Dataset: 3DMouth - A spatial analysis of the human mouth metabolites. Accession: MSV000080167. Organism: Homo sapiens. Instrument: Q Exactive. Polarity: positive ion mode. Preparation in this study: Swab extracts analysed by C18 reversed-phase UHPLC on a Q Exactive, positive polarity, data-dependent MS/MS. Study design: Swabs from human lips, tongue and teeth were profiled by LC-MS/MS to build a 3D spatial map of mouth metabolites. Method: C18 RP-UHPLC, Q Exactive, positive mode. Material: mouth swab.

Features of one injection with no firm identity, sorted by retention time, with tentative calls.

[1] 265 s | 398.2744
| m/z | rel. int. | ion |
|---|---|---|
| 103.0757 | 100 | C5H11O2+ |
| 147.1014 | 31 | C7H15O3+ |
| 89.0601 | 10 | C4H9O2+ |
| 398.2741 | 10 | C18H40NO8+ precursor |
| 87.0446 | 9 | C4H7O2+ |
| 129.0910 | 7 | C7H13O2+ |
| 133.0875 | 6 |  |
| 155.0702 | 5 |  |
| 104.0790 | 5 |  |
| 149.0707 | 5 |  |
| 85.0653 | 5 | C5H9O+ |
| 117.0925 | 4 |  |
| 111.0443 | 4 |  |
| 129.0549 | 3 |  |
Call: Tentatively C=CCOCCOCCOCCOCCOCCOCCOCCOC (C18H36O8, [M+NH4]+). A better scan would help confirm this. Confidence 0.62.
Possible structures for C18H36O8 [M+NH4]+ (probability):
- 62% C=CCOCCOCCOCCOCCOCCOCCOCCOC
- 38% other

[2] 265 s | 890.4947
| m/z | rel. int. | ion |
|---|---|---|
| 155.0701 | 100 |  |
| 173.0807 | 41 | C8H13O4+ |
| 89.0602 | 32 | C4H9O2+ |
| 217.1068 | 26 | C10H17O5+ |
| 111.0443 | 19 | C6H7O2+ |
| 133.0859 | 16 |  |
| 261.1329 | 16 | C12H21O6+ |
| 137.0596 | 10 | C8H9O2+ |
| 156.0735 | 9 |  |
| 389.1801 | 9 |  |
| 433.2061 | 9 |  |
| 199.0964 | 7 | C10H15O4+ |
| 477.2320 | 7 |  |
| 83.0497 | 6 | C5H7O+ |
Call: Best ion formula, uncertain: C40H76NO20+. Confidence 0.85.

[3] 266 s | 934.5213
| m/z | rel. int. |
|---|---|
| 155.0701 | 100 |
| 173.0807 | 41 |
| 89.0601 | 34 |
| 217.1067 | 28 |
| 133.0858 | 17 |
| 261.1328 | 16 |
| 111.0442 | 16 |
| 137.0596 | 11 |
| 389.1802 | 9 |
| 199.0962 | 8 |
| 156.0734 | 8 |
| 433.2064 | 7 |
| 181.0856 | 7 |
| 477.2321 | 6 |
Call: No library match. Formula: undetermined. Low-mass fragments fit 89.0601 C4H9O2+. Possible markers: 89.0601 (polyethylene glycol unit).

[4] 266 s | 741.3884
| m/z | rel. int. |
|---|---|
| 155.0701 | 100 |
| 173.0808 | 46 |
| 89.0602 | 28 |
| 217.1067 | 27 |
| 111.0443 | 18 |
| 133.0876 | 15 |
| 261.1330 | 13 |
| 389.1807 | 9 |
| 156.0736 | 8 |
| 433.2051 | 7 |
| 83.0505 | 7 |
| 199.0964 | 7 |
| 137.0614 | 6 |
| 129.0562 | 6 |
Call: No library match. Formula candidates: C41H57O12+ (96% of fragment height). Low-mass fragments fit 89.0602 C4H9O2+. Possible markers: 89.0602 (polyethylene glycol unit).

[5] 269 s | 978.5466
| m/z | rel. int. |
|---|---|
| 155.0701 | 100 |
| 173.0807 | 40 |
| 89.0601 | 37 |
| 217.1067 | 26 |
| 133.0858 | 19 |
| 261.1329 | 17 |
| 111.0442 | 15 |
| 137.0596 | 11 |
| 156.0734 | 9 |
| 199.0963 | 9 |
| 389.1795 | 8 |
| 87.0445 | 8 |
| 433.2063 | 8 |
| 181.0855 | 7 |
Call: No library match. Formula: undetermined. Low-mass fragments fit 89.0601 C4H9O2+, 87.0445 C4H7O2+. Possible markers: 89.0601 (polyethylene glycol unit).

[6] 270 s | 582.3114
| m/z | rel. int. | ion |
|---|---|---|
| 155.0701 | 100 |  |
| 477.2324 | 37 | C22H37O11+ |
| 173.0807 | 35 | C8H13O4+ |
| 217.1068 | 28 | C10H17O5+ |
| 433.2061 | 22 | C20H33O10+ |
| 261.1329 | 20 | C12H21O6+ |
| 389.1803 | 15 | C18H29O9+ |
| 111.0442 | 14 | C6H7O2+ |
| 478.2356 | 11 |  |
| 156.0757 | 10 |  |
| 89.0601 | 8 | C4H9O2+ |
| 137.0596 | 7 | C8H9O2+ |
| 434.2100 | 6 |  |
| 129.0547 | 5 | C6H9O3+ |
Call: Best ion formula, uncertain: C26H48NO13+. Confidence 0.54.

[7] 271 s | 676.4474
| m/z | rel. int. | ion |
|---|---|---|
| 103.0757 | 100 | C5H11O2+ |
| 89.0602 | 79 | C4H9O2+ |
| 133.0859 | 53 |  |
| 147.1014 | 45 | C7H15O3+ |
| 177.1120 | 16 | C8H17O4+ |
| 87.0445 | 14 | C4H7O2+ |
| 104.0790 | 5 |  |
| 117.0910 | 4 |  |
| 148.1048 | 4 |  |
| 134.0893 | 4 |  |
| 90.0634 | 3 |  |
| 191.1274 | 3 |  |
| 131.0704 | 3 |  |
| 107.0706 | 3 |  |
Call: C31H66NO14+; most likely C31H62O14 as [M+NH4]+. No structure assigned. Confidence 0.75.

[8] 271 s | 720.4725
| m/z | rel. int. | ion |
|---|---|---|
| 103.0757 | 100 | C5H11O2+ |
| 89.0602 | 80 | C4H9O2+ |
| 133.0859 | 50 |  |
| 147.1014 | 42 | C7H15O3+ |
| 87.0445 | 17 | C4H7O2+ |
| 177.1120 | 14 | C8H17O4+ |
| 104.0789 | 6 |  |
| 148.1048 | 4 |  |
| 131.0703 | 4 |  |
| 117.0911 | 4 |  |
| 134.0892 | 4 |  |
| 90.0635 | 3 |  |
| 191.1278 | 3 |  |
| 107.0706 | 2 |  |
Call: C33H70NO15+; most likely C33H66O15 as [M+NH4]+. No structure assigned. Confidence 0.87.

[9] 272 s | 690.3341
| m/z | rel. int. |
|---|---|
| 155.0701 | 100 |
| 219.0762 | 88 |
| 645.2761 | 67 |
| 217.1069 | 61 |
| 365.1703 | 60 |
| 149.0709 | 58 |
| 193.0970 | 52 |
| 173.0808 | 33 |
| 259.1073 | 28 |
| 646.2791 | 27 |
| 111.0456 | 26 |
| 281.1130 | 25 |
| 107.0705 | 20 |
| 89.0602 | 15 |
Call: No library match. Formula: undetermined. Precursor loses C2H7N to 645.2761. Low-mass fragments fit 107.0705 C4H11O3+, 89.0602 C4H9O2+.

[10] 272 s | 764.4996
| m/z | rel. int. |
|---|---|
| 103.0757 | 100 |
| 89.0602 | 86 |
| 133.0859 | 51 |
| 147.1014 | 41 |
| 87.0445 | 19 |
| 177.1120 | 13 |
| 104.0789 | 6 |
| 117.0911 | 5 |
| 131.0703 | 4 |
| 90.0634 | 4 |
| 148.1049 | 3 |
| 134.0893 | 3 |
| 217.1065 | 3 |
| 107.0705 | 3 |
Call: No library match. Formula: undetermined. Low-mass fragments fit 89.0602 C4H9O2+, 87.0445 C4H7O2+. Possible markers: 89.0602 (polyethylene glycol unit).

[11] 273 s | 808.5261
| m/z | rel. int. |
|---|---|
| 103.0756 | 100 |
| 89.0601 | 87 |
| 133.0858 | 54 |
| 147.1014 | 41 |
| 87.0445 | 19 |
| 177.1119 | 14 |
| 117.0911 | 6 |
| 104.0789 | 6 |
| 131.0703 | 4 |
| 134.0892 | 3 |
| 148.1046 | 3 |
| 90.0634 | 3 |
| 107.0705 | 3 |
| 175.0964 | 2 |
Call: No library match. Formula: undetermined. Low-mass fragments fit 89.0601 C4H9O2+, 87.0445 C4H7O2+. Possible markers: 89.0601 (polyethylene glycol unit).

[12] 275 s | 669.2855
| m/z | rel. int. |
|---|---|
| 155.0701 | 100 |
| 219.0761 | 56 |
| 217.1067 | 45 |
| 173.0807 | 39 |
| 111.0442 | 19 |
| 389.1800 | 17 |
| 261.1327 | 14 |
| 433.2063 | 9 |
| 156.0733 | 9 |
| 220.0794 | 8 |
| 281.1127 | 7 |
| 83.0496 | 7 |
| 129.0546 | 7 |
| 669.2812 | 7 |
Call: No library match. Formula: undetermined.

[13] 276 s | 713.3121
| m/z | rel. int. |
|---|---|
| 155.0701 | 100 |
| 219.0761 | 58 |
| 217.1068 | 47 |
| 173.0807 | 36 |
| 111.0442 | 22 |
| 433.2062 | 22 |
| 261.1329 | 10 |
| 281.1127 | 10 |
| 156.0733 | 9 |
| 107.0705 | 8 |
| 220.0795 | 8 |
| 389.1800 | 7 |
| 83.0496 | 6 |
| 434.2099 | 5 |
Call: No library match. Formula: undetermined. Low-mass fragments fit 107.0705 C4H11O3+.

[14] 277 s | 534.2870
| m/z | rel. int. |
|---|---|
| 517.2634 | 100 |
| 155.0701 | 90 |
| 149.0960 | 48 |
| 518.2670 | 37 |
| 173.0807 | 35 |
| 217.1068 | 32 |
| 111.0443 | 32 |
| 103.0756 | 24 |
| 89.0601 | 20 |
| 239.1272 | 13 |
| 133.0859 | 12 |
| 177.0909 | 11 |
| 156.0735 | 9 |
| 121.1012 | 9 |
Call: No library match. Formula candidates: C25H44NO11+ (94% of fragment height). Precursor loses NH3 to 517.2634. Low-mass fragments fit 89.0601 C4H9O2+. Possible markers: 89.0601 (polyethylene glycol unit).

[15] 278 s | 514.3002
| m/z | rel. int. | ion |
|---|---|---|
| 297.1341 | 100 | C16H17N4O2+ |
| 149.0708 | 75 | C8H9N2O+ |
| 100.0760 | 34 | C5H10NO+ |
| 123.0917 | 29 | C7H11N2+ |
| 248.1390 | 22 |  |
| 222.1598 | 21 | C12H20N3O+ |
| 298.1372 | 21 |  |
| 370.2233 | 17 | C20H28N5O2+ |
| 414.2129 | 16 | C21H28N5O4+ |
| 155.0701 | 12 |  |
| 219.0762 | 12 | C11H11N2O3+ |
| 89.0602 | 12 |  |
| 217.1067 | 11 |  |
| 83.0860 | 11 | C6H11+ |
Call: Best ion formula, uncertain: C27H40N5O5+. Confidence 0.54.

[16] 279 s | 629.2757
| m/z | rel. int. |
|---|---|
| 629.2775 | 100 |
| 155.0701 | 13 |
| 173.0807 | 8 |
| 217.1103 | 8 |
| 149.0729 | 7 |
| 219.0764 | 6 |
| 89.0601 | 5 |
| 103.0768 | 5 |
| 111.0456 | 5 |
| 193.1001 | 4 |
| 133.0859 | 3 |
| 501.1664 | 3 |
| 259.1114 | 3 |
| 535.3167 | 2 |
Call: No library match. Formula candidates: C25H45N2O16+ (96% of fragment height). Low-mass fragments fit 89.0601 C4H9O2+. Possible markers: 89.0601 (polyethylene glycol unit).

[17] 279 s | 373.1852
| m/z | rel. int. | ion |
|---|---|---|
| 173.0807 | 100 | C8H13O4+ |
| 155.0701 | 46 |  |
| 373.1851 | 27 | C18H29O8+ precursor |
| 111.0442 | 26 | C6H7O2+ |
| 129.0546 | 15 | C6H9O3+ |
| 174.0840 | 10 |  |
| 101.0600 | 9 | C5H9O2+ |
| 83.0496 | 7 | C5H7O+ |
| 227.1273 | 6 | C12H19O4+ |
| 245.1379 | 6 | C12H21O5+ |
| 156.0733 | 5 |  |
| 147.0650 | 4 | C6H11O4+ |
| 183.1014 | 3 |  |
| 127.0754 | 3 |  |
Call: C18H29O8+; most likely C18H28O8 as [M+H]+. No structure assigned. Confidence 0.87.
Possible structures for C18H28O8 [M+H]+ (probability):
- 12% O=C1CCCCC(=O)OCCOC(=O)CCCCC(=O)OCCCCO1 (in silico)
- 3% O=C1CCCCC(=O)OCCCCOC(=O)CCC(=O)OCCCCO1 (in silico)
- 85% other

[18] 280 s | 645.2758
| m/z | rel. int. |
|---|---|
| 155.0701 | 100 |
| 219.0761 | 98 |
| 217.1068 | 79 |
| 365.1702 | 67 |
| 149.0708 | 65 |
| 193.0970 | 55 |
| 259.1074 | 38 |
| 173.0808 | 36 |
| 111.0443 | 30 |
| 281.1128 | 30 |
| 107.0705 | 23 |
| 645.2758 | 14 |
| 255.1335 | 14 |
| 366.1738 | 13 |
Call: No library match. Formula: undetermined. Low-mass fragments fit 107.0705 C4H11O3+.

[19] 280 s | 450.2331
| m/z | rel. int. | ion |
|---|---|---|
| 155.0701 | 100 |  |
| 433.2063 | 78 | C20H33O10+ (loss of NH3) |
| 173.0807 | 24 | C8H13O4+ |
| 434.2096 | 22 |  |
| 217.1067 | 17 | C10H17O5+ |
| 111.0442 | 12 | C6H7O2+ |
| 389.1799 | 10 | C18H29O9+ (loss of C2H7NO) |
| 156.0734 | 10 |  |
| 101.0600 | 5 | C5H9O2+ |
| 99.0444 | 5 | C5H7O2+ |
| 83.0496 | 5 | C5H7O+ |
| 127.0754 | 4 |  |
| 435.2112 | 3 |  |
| 390.1834 | 3 |  |
Call: [M+NH4]+ of C20H32O10, probably 1,4,7,14,17,20-hexaoxacyclohexacosane-8,13,21,26-tetrone, O=C1CCCCC(=O)OCCOCCOC(=O)CCCCC(=O)OCCOCCO1. Confidence 0.74.
Possible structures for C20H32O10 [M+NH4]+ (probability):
- 74% 1,4,7,14,17,20-hexaoxacyclohexacosane-8,13,21,26-tetrone, O=C1CCCCC(=O)OCCOCCOC(=O)CCCCC(=O)OCCOCCO1
- 26% other

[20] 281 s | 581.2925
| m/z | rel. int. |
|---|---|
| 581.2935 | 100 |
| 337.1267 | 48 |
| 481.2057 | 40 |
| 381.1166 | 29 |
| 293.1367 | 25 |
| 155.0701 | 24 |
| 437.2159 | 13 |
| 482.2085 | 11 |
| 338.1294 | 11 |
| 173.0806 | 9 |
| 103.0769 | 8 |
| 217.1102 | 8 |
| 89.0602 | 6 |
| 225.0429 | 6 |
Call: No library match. Formula candidates: C37H41O6+ (94% of fragment height). Low-mass fragments fit 89.0602 C4H9O2+.

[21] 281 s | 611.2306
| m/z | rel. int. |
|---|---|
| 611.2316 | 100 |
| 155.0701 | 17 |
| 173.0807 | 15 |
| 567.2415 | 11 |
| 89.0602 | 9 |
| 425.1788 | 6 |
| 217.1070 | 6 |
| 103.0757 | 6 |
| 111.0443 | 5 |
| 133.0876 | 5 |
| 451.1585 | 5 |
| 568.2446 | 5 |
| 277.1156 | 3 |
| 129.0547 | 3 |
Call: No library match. Formula: undetermined. Precursor loses CO2 to 567.2415. Low-mass fragments fit 89.0602 C4H9O2+. Possible markers: 89.0602 (polyethylene glycol unit).

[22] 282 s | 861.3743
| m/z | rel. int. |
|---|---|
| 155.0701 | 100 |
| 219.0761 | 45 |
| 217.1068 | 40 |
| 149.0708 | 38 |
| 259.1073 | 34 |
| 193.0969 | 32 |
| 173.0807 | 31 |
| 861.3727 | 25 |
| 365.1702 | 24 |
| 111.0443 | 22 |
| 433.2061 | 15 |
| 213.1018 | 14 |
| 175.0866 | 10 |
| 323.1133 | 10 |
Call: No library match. Formula: undetermined.

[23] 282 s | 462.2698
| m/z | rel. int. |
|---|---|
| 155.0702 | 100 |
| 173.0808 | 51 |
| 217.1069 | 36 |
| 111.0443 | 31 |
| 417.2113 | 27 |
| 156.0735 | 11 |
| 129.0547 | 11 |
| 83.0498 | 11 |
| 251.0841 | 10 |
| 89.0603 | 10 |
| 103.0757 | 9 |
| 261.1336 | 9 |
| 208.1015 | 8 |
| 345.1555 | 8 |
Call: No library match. Formula: undetermined. Precursor loses C2H7N to 417.2113. Low-mass fragments fit 89.0603 C4H9O2+.

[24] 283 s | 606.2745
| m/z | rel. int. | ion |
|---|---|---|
| 219.0762 | 100 | C11H11N2O3+ |
| 233.0918 | 83 |  |
| 149.0708 | 75 | C8H9N2O+ |
| 339.1545 | 49 |  |
| 281.1129 | 46 |  |
| 107.0705 | 43 | C4H11O3+ |
| 89.0602 | 34 | C4H9O2+ |
| 123.0918 | 28 | C7H11N2+ |
| 237.0867 | 27 |  |
| 415.2069 | 27 |  |
| 193.0607 | 23 | C9H9N2O3+ |
| 155.0702 | 22 |  |
| 189.1020 | 20 | C11H13N2O+ |
| 193.1001 | 20 |  |
Call: Best ion formula, uncertain: C28H40N5O10+. Confidence 0.65.

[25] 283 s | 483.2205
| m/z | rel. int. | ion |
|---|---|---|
| 483.2194 | 100 | C22H36NaO10+ precursor |
| 155.0702 | 23 |  |
| 173.0808 | 11 |  |
| 103.0757 | 8 | C5H11O2+ |
| 111.0443 | 8 | C6H7O2+ |
| 217.1067 | 7 |  |
| 273.0641 | 6 | C11H13O8+ |
| 251.0797 | 5 | C9H15O8+ |
| 89.0602 | 5 | C4H9O2+ |
| 219.0765 | 4 |  |
| 163.0277 | 3 |  |
| 101.0600 | 3 | C5H9O2+ |
| 83.0505 | 3 | C5H7O+ |
| 358.1616 | 3 |  |
Call: C22H36NaO10+; most likely C22H36O10 as [M+Na]+. No structure assigned. Another ion of the same compound would help confirm this. Confidence 0.83.

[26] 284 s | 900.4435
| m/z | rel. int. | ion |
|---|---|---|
| 155.0701 | 100 |  |
| 217.1068 | 46 | C10H17O5+ |
| 173.0807 | 46 | C8H13O4+ |
| 433.2063 | 32 |  |
| 111.0443 | 16 | C6H7O2+ |
| 389.1800 | 14 |  |
| 649.3060 | 12 | C30H49O15+ |
| 261.1330 | 10 | C12H21O6+ |
| 156.0735 | 9 |  |
| 434.2096 | 8 |  |
| 218.1102 | 6 |  |
| 650.3099 | 5 |  |
| 129.0547 | 5 | C6H9O3+ |
| 865.4053 | 5 | C40H65O20+ (loss of H2O + NH3) |
Call: C40H70NO21+; most likely C40H66O21 as [M+NH4]+. No structure assigned. Confidence 0.85.

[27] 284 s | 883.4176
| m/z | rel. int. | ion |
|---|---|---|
| 155.0701 | 100 |  |
| 173.0807 | 41 | C8H13O4+ |
| 217.1068 | 39 | C10H17O5+ |
| 433.2063 | 23 |  |
| 111.0443 | 16 | C6H7O2+ |
| 389.1800 | 10 |  |
| 156.0735 | 9 |  |
| 261.1328 | 8 | C12H21O6+ |
| 649.3058 | 7 | C30H49O15+ |
| 434.2095 | 6 |  |
| 129.0546 | 6 | C6H9O3+ |
| 218.1100 | 5 |  |
| 83.0497 | 5 | C5H7O+ |
| 174.0841 | 4 |  |
Call: Best ion formula, uncertain: C40H67O21+. Confidence 0.54.

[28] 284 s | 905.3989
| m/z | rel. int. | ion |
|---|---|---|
| 905.3969 | 100 | C40H66NaO21+ precursor |
| 155.0701 | 13 |  |
| 219.0764 | 8 |  |
| 217.1068 | 6 |  |
| 173.0808 | 6 |  |
| 261.1331 | 3 |  |
| 111.0456 | 2 | C6H7O2+ |
| 89.0612 | 2 | C4H9O2+ |
| 473.2065 | 2 |  |
| 259.1113 | 1 |  |
| 433.2124 | 1 |  |
| 129.0557 | 1 | C6H9O3+ |
| 103.0763 | 1 | C5H11O2+ |
| 156.0746 | 1 |  |
Call: C40H66NaO21+; most likely C40H66O21 as [M+Na]+. No structure assigned. Another ion of the same compound would help confirm this. Confidence 0.79.

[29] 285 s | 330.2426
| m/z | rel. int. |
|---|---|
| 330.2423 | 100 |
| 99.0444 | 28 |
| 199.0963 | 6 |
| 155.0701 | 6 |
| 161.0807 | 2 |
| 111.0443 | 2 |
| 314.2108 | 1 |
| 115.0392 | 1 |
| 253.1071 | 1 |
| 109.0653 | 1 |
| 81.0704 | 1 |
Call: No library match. Formula candidates: C21H32NO2+ (54% of fragment height).
